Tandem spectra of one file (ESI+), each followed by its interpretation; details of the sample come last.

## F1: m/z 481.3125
strong (>30%): 481.3112 [C25H46NaO7+ (precursor)]
medium (5-30%): 57.0701 [C4H9+] 67.0543 [C5H7+] 71.0855 [C5H11+] 81.0698 [C6H9+] 89.0597 95.0855 [C7H11+] 97.1012 [C7H13+] 109.1013 [C8H13+] 441.2227
Best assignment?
Best ion formula, uncertain: C25H46NaO7+. RT = 7.8 min

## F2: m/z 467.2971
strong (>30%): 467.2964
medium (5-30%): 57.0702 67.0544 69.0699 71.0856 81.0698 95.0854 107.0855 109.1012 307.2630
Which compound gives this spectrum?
By mass alone: 109.1012 C8H13+, 107.0855 C8H11+, 95.0854 C7H11+, 81.0698 C6H9+, 71.0856 C5H11+, 69.0699 C5H9+, 67.0544 C5H7+, 57.0702 C4H9+. Formula candidates: C24H44NaO7+ 0.19. RT = 7.8 min

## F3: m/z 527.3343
strong (>30%): 247.1327 [C15H19O3+] 527.3384 [C32H47O6+ (precursor)]
medium (5-30%): 71.0856 [C5H11+] 81.0699 [C6H9+] 83.0854 [C6H11+] 89.0597 95.0854 [C7H11+] 109.1012 [C8H13+] 187.1115 [C13H15O+] 447.2617
Best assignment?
Best ion formula, uncertain: C32H47O6+. RT = 7.9 min

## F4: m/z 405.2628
strong (>30%): 71.0855 [C5H11+] 85.1011 [C6H13+] 113.0960 [C7H13O+]
medium (5-30%): 57.0702 [C4H9+] 69.0698 [C5H9+] 81.0698 [C6H9+] 95.0854 [C7H11+] 109.1011 [C8H13+] 127.1115 [C8H15O+] 149.0231 [C8H5O3+]
Best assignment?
Best ion formula, uncertain: C24H37O5+. RT = 7.9 min

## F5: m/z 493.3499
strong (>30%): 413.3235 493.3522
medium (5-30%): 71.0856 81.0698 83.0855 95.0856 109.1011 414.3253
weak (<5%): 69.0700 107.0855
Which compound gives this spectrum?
By mass alone: 109.1011 C8H13+, 107.0855 C8H11+, 95.0856 C7H11+, 83.0855 C6H11+, 81.0698 C6H9+, 71.0856 C5H11+, 69.0700 C5H9+. Formula candidates: C27H50NaO6+ 0.08. RT = 7.9 min

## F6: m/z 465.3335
strong (>30%): 465.3337 [C29H46NaO3+ (precursor)]
medium (5-30%): 57.0702 [C4H9+] 69.0700 [C5H9+] 71.0855 [C5H11+] 81.0700 [C6H9+] 85.1011 [C6H13+] 89.0596 95.0855 [C7H11+] 109.1013 [C8H13+] 149.0233 [C8H5O3+]
Best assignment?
C29H46NaO3+; most likely C29H46O3 as [M+Na]+. No structure assigned. RT = 7.9 min.
Ranked candidates for C29H46O3 [M+Na]+: Testosterone decanoate, CCCCCCCCCC(=O)OC1CCC2C3CCC4=CC(=O)CCC4(C)C3CCC12C 9% | 7-dehydroporiferasterol peroxide, CCC(C=CC(C)C1CCC2C1(C)CCC1C23C=CC2(CC(O)CCC12C)OO3)C(C)C 4% | none of these 87%

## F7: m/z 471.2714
strong (>30%): 471.2711 [C21H44O9P+ (precursor)]
medium (5-30%): 69.0700 [C5H9+] 71.0856 [C5H11+] 81.0698 [C6H9+] 83.0854 [C6H11+] 95.0855 [C7H11+] 97.0648 [C6H9O+] 109.1013 [C8H13+] 125.0597 [C7H9O2+] 143.0702 [C7H11O3+]
Best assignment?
A weak lead: LPG 15:0, C21H43O9P, [M+H]+. The call may need more than this one scan. RT = 7.9 min

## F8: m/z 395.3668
strong (>30%): 71.0855 [C5H11+] 81.0698 [C6H9+] 95.0854 [C7H11+] 133.1010 [C10H13+] 145.1010 [C11H13+] 147.1167 [C11H15+] 159.1167 [C12H15+] 395.3665 [C29H47+ (precursor)]
medium (5-30%): 69.0699 [C5H9+] 109.1011 [C8H13+]
Identity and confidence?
C29H47+; most likely C29H50O2 as [M+H-2H2O]+. No structure assigned. Likely class: Steroids and steroid derivatives. RT = 7.9 min

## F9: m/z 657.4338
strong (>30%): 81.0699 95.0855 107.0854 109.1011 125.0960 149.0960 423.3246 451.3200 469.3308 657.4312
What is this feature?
By mass alone: 149.0960 C10H13O+, 125.0960 C8H13O+, 109.1011 C8H13+, 107.0854 C8H11+, 95.0855 C7H11+, 81.0699 C6H9+. Formula candidates: C37H62NaO8+ 0.23; C39H61O8+ 0.15. RT = 7.9 min

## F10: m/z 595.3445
strong (>30%): 595.3416 [C30H52NaO10+ (precursor)]
medium (5-30%): 95.0855 [C7H11+] 169.0469 [C6H10NaO4+] 353.1211 [C15H22NaO8+] 449.2870 [C24H42NaO6+]
weak (<5%): 81.0699 [C6H9+] 83.0855 [C6H11+] 109.1012 [C8H13+] 111.0440 [C6H7O2+] 427.3056 [C24H43O6+]
What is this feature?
Best ion formula, uncertain: C30H52NaO10+. RT = 7.9 min

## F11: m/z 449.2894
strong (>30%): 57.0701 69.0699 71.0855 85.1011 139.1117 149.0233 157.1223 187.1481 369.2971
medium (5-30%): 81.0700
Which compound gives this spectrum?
By mass alone: 157.1223 C9H17O2+, 139.1117 C9H15O+, 85.1011 C6H13+, 81.0700 C6H9+, 71.0855 C5H11+, 69.0699 C5H9+, 57.0701 C4H9+. RT = 7.9 min

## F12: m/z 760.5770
strong (>30%): 89.0596 [C4H9O2+] 133.0859 [C6H13O3+]
medium (5-30%): 57.0702 [C4H9+] 71.0856 [C5H11+] 73.0648 [C4H9O+] 85.1012 [C6H13+] 87.0440 [C4H7O2+] 97.1012 [C7H13+] 117.0909 [C6H13O2+] 177.1120 [C8H17O4+]
Best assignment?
Tentatively CCCCCCCCCCCCCCOCCOCCOCCOCCOCCOCCOCCOCCOCCOCCOCCOCCO or a related isomer (C38H78O13, [M+NH4]+). Likely class: Organooxygen compounds. RT = 7.9 min.
Ranked candidates for C38H78O13 [M+NH4]+: CCCCCCCCCCCCCCOCCOCCOCCOCCOCCOCCOCCOCCOCCOCCOCCOCCO 52% | none of these 48%

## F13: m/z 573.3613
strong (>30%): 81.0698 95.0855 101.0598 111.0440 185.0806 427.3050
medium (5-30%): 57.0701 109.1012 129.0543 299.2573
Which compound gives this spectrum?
Neutral losses: C6H10O4 to 427.3050. By mass alone: 129.0543 C6H9O3+, 111.0440 C6H7O2+, 109.1012 C8H13+, 101.0598 C5H9O2+, 95.0855 C7H11+, 81.0698 C6H9+, 57.0701 C4H9+. Formula candidates: C30H53O10+ 0.25. RT = 7.9 min

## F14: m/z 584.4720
strong (>30%): 89.0596 [C4H9O2+] 133.0858 [C6H13O3+] 371.2269 [C16H35O9+]
medium (5-30%): 57.0701 [C4H9+] 71.0856 [C5H11+] 87.0440 [C4H7O2+] 95.0855 [C7H11+] 130.0861 177.1120 [C8H17O4+] 203.1790 [C15H23+]
Annotation?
Tentatively CCCCCCCCCCCCCCOCCOCCOCCOCCOCCOCCOCCOCCO or a related isomer (C30H62O9, [M+NH4]+). Likely class: Organooxygen compounds. RT = 7.9 min.
Ranked candidates for C30H62O9 [M+NH4]+: CCCCCCCCCCCCCCOCCOCCOCCOCCOCCOCCOCCOCCO 56% | none of these 44%

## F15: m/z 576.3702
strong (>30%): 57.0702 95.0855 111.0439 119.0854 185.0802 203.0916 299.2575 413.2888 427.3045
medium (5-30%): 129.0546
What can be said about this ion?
By mass alone: 129.0546 C6H9O3+, 119.0854 C9H11+, 111.0439 C6H7O2+, 95.0855 C7H11+, 57.0702 C4H9+. RT = 7.9 min

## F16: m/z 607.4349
strong (>30%): 607.4379 [C39H59O5+ (precursor)]
medium (5-30%): 81.0699 [C6H9+] 95.0855 [C7H11+] 107.0855 [C8H11+] 121.1012 [C9H13+] 137.1325 [C10H17+] 191.1794 [C14H23+] 215.1429 [C15H19O+] 229.1588 [C16H21O+] 419.3307 [C30H43O+]
What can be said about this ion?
Best ion formula, uncertain: C39H59O5+. Another ion of the same compound would help confirm this. RT = 7.9 min

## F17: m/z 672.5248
strong (>30%): 89.0597 [C4H9O2+] 133.0859 [C6H13O3+]
medium (5-30%): 57.0702 [C4H9+] 71.0856 [C5H11+] 73.0648 [C4H9O+] 85.1012 [C6H13+] 87.0440 [C4H7O2+] 117.0910 [C6H13O2+] 130.0862 177.1120 [C8H17O4+]
Annotation?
Tentatively CCCCCCCCCCCCCCOCCOCCOCCOCCOCCOCCOCCOCCOCCOCCO or a related isomer (C34H70O11, [M+NH4]+). Likely class: Organooxygen compounds. RT = 8.0 min.
Ranked candidates for C34H70O11 [M+NH4]+: CCCCCCCCCCCCCCOCCOCCOCCOCCOCCOCCOCCOCCOCCOCCO 58% | none of these 42%

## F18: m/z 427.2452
strong (>30%): 427.2449 [C24H36NaO5+ (precursor)]
medium (5-30%): 57.0702 [C4H9+] 71.0856 [C5H11+] 81.0699 [C6H9+] 87.0441 [C4H7O2+] 95.0855 [C7H11+] 101.0597 [C5H9O2+] 109.1011 [C8H13+] 111.0440 [C6H7O2+] 315.1559 [C17H24NaO4+]
What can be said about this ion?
C24H36NaO5+; most likely C24H36O5 as [M+Na]+. No structure assigned. Likely class: Benzene and substituted derivatives. This scan alone may not settle the call. RT = 8.0 min.
Ranked candidates for C24H36O5 [M+Na]+: CCCCC(CC)COC(=O)c1ccccc1C(=O)OCC(CC)CCC(C)=O (in silico) 7% | 2-O-octanoyl 1-O-octyl benzene-1,2-dicarboxylate, CCCCCCCCOC(=O)c1ccccc1C(=O)OC(=O)CCCCCCC 4% | none of these 89%

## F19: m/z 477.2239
strong (>30%): 279.0627 [C15H12NaO4+] 477.2247 [C27H34NaO6+ (precursor)]
medium (5-30%): 57.0702 [C4H9+] 69.0699 [C5H9+] 81.0699 [C6H9+] 95.0855 [C7H11+] 109.1008 [C8H13+] 111.1169 [C8H15+] 269.2477 389.1705
Identity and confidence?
Tentatively CC(C)C(=O)OCC(C)(C)C(OC(=O)c1ccccc1C(=O)OCc1ccccc1)C(C)C or a related isomer (C27H34O6, [M+Na]+). This scan alone may not settle the call. RT = 8.0 min.
Ranked candidates for C27H34O6 [M+Na]+: CC(C)C(=O)OCC(C)(C)C(OC(=O)c1ccccc1C(=O)OCc1ccccc1)C(C)C 65% | none of these 35%

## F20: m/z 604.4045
strong (>30%): 175.0965 [C8H15O4+] 185.0809 [C9H13O4+] 213.1121 [C11H17O4+] 441.3210 [C25H45O6+] 604.4105 [C31H58NO10+ (precursor)]
medium (5-30%): 83.0855 [C6H11+] 111.0804 [C7H11O+] 231.1220 [C11H19O5+] 359.1701 [C17H27O8+] 413.2891 [C23H41O6+]
What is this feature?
Best ion formula, uncertain: C31H58NO10+. RT = 8.0 min

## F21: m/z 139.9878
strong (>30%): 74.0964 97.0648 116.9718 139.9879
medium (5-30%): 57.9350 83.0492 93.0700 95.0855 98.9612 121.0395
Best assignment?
Reads as inorganic or metal-containing ion. This scan alone may not settle the call. RT = 8.0 min

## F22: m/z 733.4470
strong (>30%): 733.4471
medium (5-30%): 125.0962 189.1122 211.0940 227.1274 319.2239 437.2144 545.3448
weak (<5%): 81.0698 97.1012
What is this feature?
By mass alone: 125.0962 C8H13O+, 97.1012 C7H13+, 81.0698 C6H9+. RT = 8.0 min

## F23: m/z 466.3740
strong (>30%): 57.0701 [C4H9+] 71.0855 [C5H11+] 87.0440 [C4H7O2+] 89.0596 103.0389 [C4H7O3+] 103.0753 [C5H11O2+] 133.0859
medium (5-30%): 59.0494 [C3H7O+] 85.1011 [C6H13+] 207.1224 [C9H19O5+]
What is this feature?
Best ion formula, uncertain: C24H52NO7+. RT = 8.0 min.
Ranked candidates for C24H48O7 [M+NH4]+: CCCCCCCCCCCCCCOCCOCCOCCOCCOCC(=O)O 26% | CCCCCCCCCCCCOCCOCCOCCOCCOCCOC(C)=O 5% | none of these 69%

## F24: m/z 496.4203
strong (>30%): 89.0596 133.0858
medium (5-30%): 57.0701 [C4H9+] 71.0855 [C5H11+] 85.1011 [C6H13+] 130.0862 177.1120 283.1749 [C12H27O7+] 285.2790 479.3939 [C26H55O7+ loss of NH3]
Which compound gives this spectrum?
Tentatively 3,6,9,12,15,18-Hexaoxadotriacontan-1-ol, CCCCCCCCCCCCCCOCCOCCOCCOCCOCCOCCO or a related isomer (C26H54O7, [M+NH4]+). Likely class: Organooxygen compounds. RT = 8.0 min.
Ranked candidates for C26H54O7 [M+NH4]+: 3,6,9,12,15,18-Hexaoxadotriacontan-1-ol, CCCCCCCCCCCCCCOCCOCCOCCOCCOCCOCCO 57% | none of these 43%

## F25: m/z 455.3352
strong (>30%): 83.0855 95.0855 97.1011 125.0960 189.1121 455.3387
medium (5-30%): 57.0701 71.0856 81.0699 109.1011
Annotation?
Formula candidates: C26H47O6+ 0.55. If right, neutral C26H46O6, [M+H]+. Assuming C26H47O6+: assigned ions: 189.1121 C9H17O4+, 125.0960 C8H13O+, 109.1011 C8H13+, 97.1011 C7H13+, 95.0855 C7H11+, 83.0855 C6H11+, 81.0699 C6H9+, 71.0856 C5H11+, 57.0701 C4H9+. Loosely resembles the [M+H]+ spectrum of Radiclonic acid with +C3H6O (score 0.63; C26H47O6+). RT = 8.0 min

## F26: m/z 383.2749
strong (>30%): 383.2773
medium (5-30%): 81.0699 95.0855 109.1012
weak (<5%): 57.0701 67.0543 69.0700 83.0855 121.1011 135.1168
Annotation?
Formula candidates: C17H39N2O7+ 0.50. Assuming C17H39N2O7+: fragments: 135.1168 C10H15+, 121.1011 C9H13+, 109.1012 C8H13+, 95.0855 C7H11+, 83.0855 C6H11+, 81.0699 C6H9+, 69.0700 C5H9+, 67.0543 C5H7+, 57.0701 C4H9+. RT = 8.1 min

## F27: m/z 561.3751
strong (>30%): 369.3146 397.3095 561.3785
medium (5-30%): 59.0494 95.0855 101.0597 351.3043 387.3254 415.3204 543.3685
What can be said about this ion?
By mass alone: 101.0597 C5H9O2+, 95.0855 C7H11+, 59.0494 C3H7O+. Formula candidates: C28H53N2O9+ 0.27. RT = 8.1 min

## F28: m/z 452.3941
strong (>30%): 71.0856 [C5H11+] 89.0596 133.0859
medium (5-30%): 57.0701 [C4H9+] 69.0699 [C5H9+] 85.1011 [C6H13+] 130.0862 177.1122 239.1487 [C10H23O6+] 435.3682 [C24H51O6+ loss of NH3]
What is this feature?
Tentatively CCCCCCCCCCCCCCOCCOCCOCCOCCOCCO or a related isomer (C24H50O6, [M+NH4]+). Likely class: Organooxygen compounds. RT = 8.1 min.
Ranked candidates for C24H50O6 [M+NH4]+: CCCCCCCCCCCCCCOCCOCCOCCOCCOCCO 54% | none of these 46%

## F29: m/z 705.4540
strong (>30%): 705.4567 [C38H66NaO10+ (precursor)]
medium (5-30%): 95.0854 [C7H11+] 125.0961 [C8H13O+] 227.1277 [C12H19O4+] 319.2238 [C18H32NaO3+] 409.2186 [C20H34NaO7+] 517.3510 545.3461 [C30H50NaO7+]
weak (<5%): 97.1012 [C7H13+] 189.1120 [C9H17O4+]
Annotation?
Best ion formula, uncertain: C38H66NaO10+. RT = 8.1 min

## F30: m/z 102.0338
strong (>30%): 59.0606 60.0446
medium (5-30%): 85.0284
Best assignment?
No confident match or formula. RT = 8.1 min

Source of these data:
Source given for the study: built environment
Acquired on: Q Exactive
Sample metadata: method: C18 positive ESI Q Exactive Plus; material: wood surface swab; surface location: couch_Rarmrest; extract: 50% ethanol; setting: research building
Project: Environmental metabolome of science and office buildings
